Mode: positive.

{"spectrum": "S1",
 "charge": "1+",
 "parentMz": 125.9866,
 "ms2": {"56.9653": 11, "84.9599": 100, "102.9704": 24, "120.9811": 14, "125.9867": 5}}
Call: Probably not a sample metabolite as such: calcium adduct ion, CaC3H4NO2+. Estimated probability 0.65. Observed at 5.3 min.

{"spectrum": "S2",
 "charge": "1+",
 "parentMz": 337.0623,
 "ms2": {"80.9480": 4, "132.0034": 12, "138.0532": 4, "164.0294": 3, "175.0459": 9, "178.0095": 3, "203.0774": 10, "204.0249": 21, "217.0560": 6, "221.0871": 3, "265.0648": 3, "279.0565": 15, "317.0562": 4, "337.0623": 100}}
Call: Losses from the precursor: HF to 317.0562. Formula: undetermined. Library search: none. Observed at 5.3 min.

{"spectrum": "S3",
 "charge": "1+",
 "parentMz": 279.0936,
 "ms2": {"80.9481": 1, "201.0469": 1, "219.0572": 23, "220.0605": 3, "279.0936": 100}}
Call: Best ion formula, uncertain: C18H16OP+. Observed at 5.2 min.

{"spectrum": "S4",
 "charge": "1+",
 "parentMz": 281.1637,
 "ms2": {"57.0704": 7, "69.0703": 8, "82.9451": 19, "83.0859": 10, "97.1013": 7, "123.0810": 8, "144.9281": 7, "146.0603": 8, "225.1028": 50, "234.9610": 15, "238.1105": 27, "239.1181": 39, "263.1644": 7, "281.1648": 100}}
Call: Best ion formula, uncertain: C18H21N2O+. Estimated probability 0.65. Observed at 5.3 min.
Annotated peaks: 57.0704: C4H9+ | 69.0703: C5H9+ | 83.0859: C6H11+ | 97.1013: C7H13+ | 123.0810: C8H11O+ | 146.0603: C9H8NO+ | 225.1028: C14H13N2O+ (C4H8 lost) | 238.1105: C15H14N2O+• | 239.1181: C15H15N2O+ (C3H6 lost) | 281.1648: C18H21N2O+ precursor

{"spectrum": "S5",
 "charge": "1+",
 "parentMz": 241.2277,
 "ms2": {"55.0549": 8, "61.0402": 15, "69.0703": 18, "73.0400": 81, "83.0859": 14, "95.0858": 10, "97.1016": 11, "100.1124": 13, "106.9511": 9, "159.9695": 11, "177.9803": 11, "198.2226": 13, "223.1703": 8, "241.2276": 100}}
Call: Best ion formula, uncertain: C14H29N2O+. Estimated probability 0.79. Observed at 5.3 min.
Annotated peaks: 55.0549: C4H7+ | 69.0703: C5H9+ | 73.0400: C2H5N2O+ | 83.0859: C6H11+ | 95.0858: C7H11+ | 97.1016: C7H13+ | 100.1124: C6H14N+ | 198.2226: C13H28N+ (HNCO lost) | 241.2276: C14H29N2O+ precursor

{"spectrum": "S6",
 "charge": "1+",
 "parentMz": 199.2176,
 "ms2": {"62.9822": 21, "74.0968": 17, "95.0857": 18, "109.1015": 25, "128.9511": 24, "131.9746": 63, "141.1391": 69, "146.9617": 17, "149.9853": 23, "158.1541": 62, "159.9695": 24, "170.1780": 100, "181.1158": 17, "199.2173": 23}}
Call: By mass alone: 141.1391 C8H17N2+, 74.0968 C4H12N+. Formula: undetermined. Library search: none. Observed at 5.3 min.

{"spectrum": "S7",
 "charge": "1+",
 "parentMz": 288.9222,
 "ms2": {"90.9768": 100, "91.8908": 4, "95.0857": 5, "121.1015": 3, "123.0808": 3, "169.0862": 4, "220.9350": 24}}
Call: Reads as inorganic or metal-containing ion. This scan alone may not settle the call. Estimated probability 0.78. Observed at 5.3 min.

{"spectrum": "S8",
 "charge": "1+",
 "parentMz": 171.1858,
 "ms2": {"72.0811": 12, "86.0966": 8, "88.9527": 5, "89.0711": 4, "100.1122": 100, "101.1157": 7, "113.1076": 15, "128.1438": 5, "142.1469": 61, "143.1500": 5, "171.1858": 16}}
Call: Likely formula C10H22N2 ([M+H]+, ion C10H23N2+). Estimated probability 0.88. Observed at 5.2 min.
Ranked candidates for C10H22N2 [M+H]+: N,N,N',N'-tetraethylethene-1,2-diamine, CCN(C=CN(CC)CC)CC 15% | none of these 85%
Annotated peaks: 72.0811: C4H10N+ (C6H13N lost) | 86.0966: C5H12N+ (C5H11N lost) | 100.1122: C6H14N+ (C4H9N lost) | 113.1076: C6H13N2+ (C4H10 lost) | 128.1438: C8H18N+ (C2H5N lost) | 171.1858: C10H23N2+ precursor

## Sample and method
Sample origin: Rattus norvegicus
MS platform: Q Exactive
Sex: female
Time: baseline
Study: Nicotine Feeding Response Metabolomics
Accession: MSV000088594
